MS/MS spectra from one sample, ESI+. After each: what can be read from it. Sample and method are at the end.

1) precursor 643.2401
(643.2408, 37) [precursor];
(417.1538, 16) [C22H25O8+];
(387.1436, 5) [C21H23O7+];
(385.1281, 36) [C21H21O7+];
(357.1331, 15) [C20H21O6+];
(235.0971, 10) [C13H15O4+];
(233.0818, 12) [C13H13O4+];
(209.0810, 4) [C11H13O4+];
(205.0865, 9) [C12H13O3+];
(204.1016, 7);
(203.0708, 2);
(191.0697, 4);
(181.0498, 54) [C9H9O4+];
(177.0550, 12) [C10H9O3+];
(173.0599, 27) [C11H9O2+];
(167.0705, 100) [C9H11O3+];
(149.0597, 2);
(147.0441, 4) [C9H7O2+];
(145.0651, 7) [C10H9O+];
(117.0698, 2)
Annotation: Likely formula C33H38O13 ([M+H]+, ion C33H39O13+). Eluted at 3.1 min.

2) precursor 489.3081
(489.3060, 5) [precursor];
(376.2257, 5);
(292.2012, 3);
(263.1390, 100) [C14H19N2O3+];
(261.1607, 3);
(233.1650, 3);
(229.1549, 4);
(227.1751, 5) [C12H23N2O2+];
(211.1444, 10) [C11H19N2O2+];
(199.1805, 13) [C11H23N2O+];
(183.1496, 13) [C10H19N2O+];
(177.0554, 3);
(166.0864, 4);
(120.0811, 8) [C8H10N+];
(116.0709, 7) [C5H10NO2+];
(86.0966, 35) [C5H12N+]
Annotation: Likely formula C26H40N4O5 ([M+H]+, ion C26H41N4O5+). Eluted at 3.1 min.

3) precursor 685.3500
(631.3171, 9);
(601.3021, 18);
(459.1611, 6);
(405.2092, 6);
(387.1893, 19);
(377.2069, 9);
(369.1814, 29);
(359.1953, 22);
(344.9211, 5);
(341.1857, 50);
(339.1689, 33);
(311.1745, 55);
(264.1223, 53);
(263.1385, 100);
(243.1126, 5) [C14H15N2O2+];
(230.1382, 27);
(228.1030, 19) [C14H14NO2+];
(212.1284, 20) [C11H18NO3+];
(205.0474, 7);
(198.0915, 11) [C13H12NO+];
(194.1175, 18) [C11H16NO2+];
(190.0508, 10) [C10H8NO3+];
(177.0543, 5) [C10H9O3+];
(164.1074, 11) [C10H14NO+];
(162.0553, 36) [C9H8NO2+];
(91.0537, 5) [C7H7+];
(86.0965, 8) [C5H12N+]
Annotation: Best ion formula, uncertain: C32H50N6NaO9+. This ion alone may not settle the call. Eluted at 3.1 min.

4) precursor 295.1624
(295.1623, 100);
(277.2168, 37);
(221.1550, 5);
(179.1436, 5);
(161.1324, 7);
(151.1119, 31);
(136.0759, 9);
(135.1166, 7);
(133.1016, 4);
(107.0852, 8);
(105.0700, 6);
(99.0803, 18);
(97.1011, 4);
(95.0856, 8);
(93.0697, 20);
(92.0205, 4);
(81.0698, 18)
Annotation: Small ions: 135.1166 C10H15+, 107.0852 C8H11+, 97.1011 C7H13+, 95.0856 C7H11+, 93.0697 C7H9+, 81.0698 C6H9+. Eluted at 3.1 min.

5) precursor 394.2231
(376.2113, 17) [C21H30NO5+];
(358.2023, 15) [C21H28NO4+];
(348.2170, 25) [C20H30NO4+];
(330.2046, 28);
(312.1949, 21) [C20H26NO2+];
(281.1372, 16) [C15H21O5+];
(263.1275, 44) [C15H19O4+];
(245.1174, 96) [C15H17O3+];
(235.1329, 34) [C14H19O3+];
(227.1070, 76);
(217.1225, 53) [C14H17O2+];
(199.1117, 51) [C14H15O+];
(199.0753, 31) [C13H11O2+];
(189.1275, 22) [C13H17O+];
(175.1114, 17) [C12H15O+];
(173.0811, 16) [C8H13O4+];
(173.0604, 12) [C11H9O2+];
(171.1170, 19) [C13H15+];
(167.0701, 26) [C9H11O3+];
(157.1012, 18) [C12H13+];
(155.0705, 20) [C8H11O3+];
(135.0808, 16) [C9H11O+];
(132.1020, 47) [C6H14NO2+];
(131.0855, 10) [C10H11+];
(123.0806, 10) [C8H11O+];
(119.0857, 13) [C9H11+];
(105.0334, 15) [C7H5O+];
(86.0965, 100) [C5H12N+]
Annotation: Likely formula C21H31NO6 ([M+H]+, ion C21H32NO6+). Eluted at 3.2 min.

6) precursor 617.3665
(407.0012, 3);
(376.2235, 18) [C20H30N3O4+];
(355.2342, 60) [C17H31N4O4+];
(338.2070, 11) [C17H28N3O4+];
(337.2224, 6);
(292.2021, 14) [C16H26N3O2+];
(263.1387, 100) [C14H19N2O3+];
(242.1499, 70) [C11H20N3O3+];
(225.1229, 13) [C11H17N2O3+];
(224.1404, 24) [C11H18N3O2+];
(214.1553, 25) [C10H20N3O2+];
(197.1292, 22) [C10H17N2O2+];
(196.1441, 18) [C10H18N3O+];
(183.1495, 5) [C10H19N2O+];
(177.0542, 16) [C10H9O3+];
(166.0854, 3);
(161.0588, 3);
(147.0440, 16) [C9H7O2+];
(131.1177, 17) [C6H15N2O+];
(99.0746, 3);
(86.0965, 61) [C5H12N+];
(84.0442, 4)
Annotation: Likely formula C31H48N6O7 ([M+H]+, ion C31H49N6O7+). Likely class: Polypeptides. Eluted at 3.2 min.

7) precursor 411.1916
(411.1913, 4) [precursor];
(265.1544, 23) [C14H21N2O3+];
(248.1278, 4);
(235.1441, 29) [C13H19N2O2+ (piece *NCCCCNC(=O)C=Cc1ccc(O)cc1)];
(218.1177, 7) [C13H16NO2+ (piece *CCCCNC(=O)C=Cc1ccc(O)cc1)];
(177.0546, 100) [C10H9O3+ feruloyl acylium];
(147.0440, 37) [C9H7O2+ coumaroyl acylium];
(145.0284, 25) [C9H5O2+];
(119.0491, 2);
(117.0334, 3);
(89.1074, 3)
Annotation: [M+H]+ of C23H26N2O5, probably COc1cc(C=CC(=O)NCCCCNC(=O)C=Cc2ccc(O)cc2)ccc1O. Likely class: Cinnamic acids and derivatives. Eluted at 3.2 min.
Possible structures for C23H26N2O5 [M+H]+ (probability): 0.73 COc1cc(C=CC(=O)NCCCCNC(=O)C=Cc2ccc(O)cc2)ccc1O; 0.04 Coumaroyl feruloylputrescine, COc1cc(C=CC(=O)N(CCCCN)C(=O)C=Cc2ccc(O)cc2)ccc1O; 0.23 something else

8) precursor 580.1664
(369.1181, 3);
(351.1078, 7) [C17H19O8+];
(207.0653, 100) [C11H11O4+];
(194.0448, 14) [C9H8NO4+];
(177.0546, 8) [C10H9O3+];
(175.0390, 41) [C10H7O3+];
(147.0440, 11) [C9H7O2+];
(140.0682, 16);
(119.0491, 8) [C8H7O+];
(91.0542, 2)
Annotation: Likely formula C26H29NO14 ([M+H]+, ion C26H30NO14+). Likely class: Cinnamic acids and derivatives. Eluted at 3.2 min.

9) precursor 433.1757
(433.1737, 100) [precursor];
(403.1393, 34) [C22H22NNaO5+•];
(388.1761, 2);
(249.0766, 14) [C13H13O5+];
(233.0811, 2);
(221.0810, 37) [C12H13O4+];
(193.0859, 11) [C11H13O3+];
(183.0658, 4) [C9H11O4+];
(181.0497, 77) [C9H9O4+];
(171.0654, 3) [C8H11O4+];
(167.0705, 19) [C9H11O3+];
(161.0597, 7) [C10H9O2+];
(147.0438, 3);
(107.0492, 7) [C7H7O+];
(86.0966, 3) [C5H12N+]
Annotation: Tentatively COc1cc(C=CC(=O)NCCCCNC(=O)C=Cc2ccc(O)cc2)ccc1O (C23H26N2O5, [M+Na]+). This ion alone may not settle the call. Eluted at 3.2 min.

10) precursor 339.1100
(321.0966, 11) [C16H17O7+];
(195.0651, 2);
(177.0547, 100) [C10H9O3+];
(145.0284, 37) [C9H5O2+];
(117.0335, 5) [C8H5O+];
(109.0284, 4) [C6H5O2+];
(85.0285, 2);
(81.0336, 8) [C5H5O+]
Annotation: Tentatively HY-N2723, COc1cc(C=CC(=O)OCC2OC(O)C(O)C(O)C2O)ccc1O or a related isomer (C16H20O9, [M+H-H2O]+). Eluted at 3.2 min.
Possible structures for C16H20O9 [M+H-H2O]+ (probability): 0.19 HY-N2723, COc1cc(C=CC(=O)OCC2OC(O)C(O)C(O)C2O)ccc1O; 0.14 Feruloyl Hexoside, COc1cc(C=CC(=O)OC2OC(CO)C(O)C(O)C2O)ccc1O; 0.67 something else

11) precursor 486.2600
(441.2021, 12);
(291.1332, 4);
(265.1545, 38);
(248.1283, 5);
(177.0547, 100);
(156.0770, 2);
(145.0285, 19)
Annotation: Losses from the precursor: C2H7N to 441.2021. Tentative formulas, best first: C26H36N3O6+ (score 0.14, explains 100%). Eluted at 3.2 min.

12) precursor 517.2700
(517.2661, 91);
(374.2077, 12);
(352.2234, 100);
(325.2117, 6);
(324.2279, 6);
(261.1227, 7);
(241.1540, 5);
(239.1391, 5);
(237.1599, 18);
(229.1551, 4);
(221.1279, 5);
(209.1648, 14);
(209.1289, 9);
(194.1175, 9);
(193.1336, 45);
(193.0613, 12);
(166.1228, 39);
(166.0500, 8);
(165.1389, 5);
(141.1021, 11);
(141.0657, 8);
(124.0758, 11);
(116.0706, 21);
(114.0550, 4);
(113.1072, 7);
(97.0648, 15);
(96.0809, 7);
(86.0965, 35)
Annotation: Small ions: 141.0657 C6H9N2O2+, 116.0706 C5H10NO2+, 113.1072 C6H13N2+, 96.0809 C6H10N+, 86.0965 C5H12N+. Possible markers: 86.0965 (leucine or isoleucine immonium). Tentative formulas, best first: C31H37N2O5+ (score 0.11, explains 100%). Eluted at 3.2 min.

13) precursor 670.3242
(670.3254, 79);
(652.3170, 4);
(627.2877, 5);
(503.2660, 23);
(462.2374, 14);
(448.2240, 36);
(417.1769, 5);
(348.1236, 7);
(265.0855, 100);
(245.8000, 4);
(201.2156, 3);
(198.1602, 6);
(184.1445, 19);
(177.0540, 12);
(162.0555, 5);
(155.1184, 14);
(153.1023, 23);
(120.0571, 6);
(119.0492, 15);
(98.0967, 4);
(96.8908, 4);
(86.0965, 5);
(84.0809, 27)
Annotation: Small ions: 155.1184 C8H15N2O+, 86.0965 C5H12N+, 84.0809 C5H10N+. Possible markers: 84.0809 (lysine or pipecolate immonium). Eluted at 3.3 min.

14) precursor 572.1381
(542.2346, 4);
(541.5644, 3);
(503.0860, 3);
(407.0970, 12);
(379.1010, 45);
(361.0901, 100);
(330.9635, 3);
(326.9001, 3);
(301.8919, 3);
(216.0390, 4);
(209.8143, 3);
(177.0545, 22) [C10H9O3+];
(145.0286, 5) [C9H5O2+];
(107.0684, 3);
(106.9654, 3);
(86.0968, 3);
(84.0957, 2)
Annotation: Likely formula C25H27NO13 ([M+Na]+, ion C25H27NNaO13+). This ion alone may not settle the call. Eluted at 3.3 min.

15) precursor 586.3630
(586.3620, 18) [precursor];
(376.2227, 9) [C20H30N3O4+];
(324.2292, 13) [C17H30N3O3+];
(263.1389, 100) [C14H19N2O3+];
(211.1441, 40) [C11H19N2O2+];
(183.1493, 37) [C10H19N2O+];
(98.0600, 4);
(86.0966, 27) [C5H12N+]
Annotation: Tentatively CC(C)CC(N)C(=O)N1CCCC1C(=O)NC(CC(C)C)C(=O)N1CCCC1C(=O)NC(Cc1ccccc1)C(=O)O or a related isomer (C31H47N5O6, [M+H]+). Eluted at 3.3 min.
Possible structures for C31H47N5O6 [M+H]+ (probability): 0.34 CC(C)CC(N)C(=O)N1CCCC1C(=O)NC(CC(C)C)C(=O)N1CCCC1C(=O)NC(Cc1ccccc1)C(=O)O; 0.66 something else

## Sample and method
Source: Zea mays, Bacillus subtilis
MS platform: Q-Exactive
Preparation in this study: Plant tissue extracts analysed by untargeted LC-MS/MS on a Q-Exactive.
Material: seed
Time: time point T3
Project: Corn Time Laps II
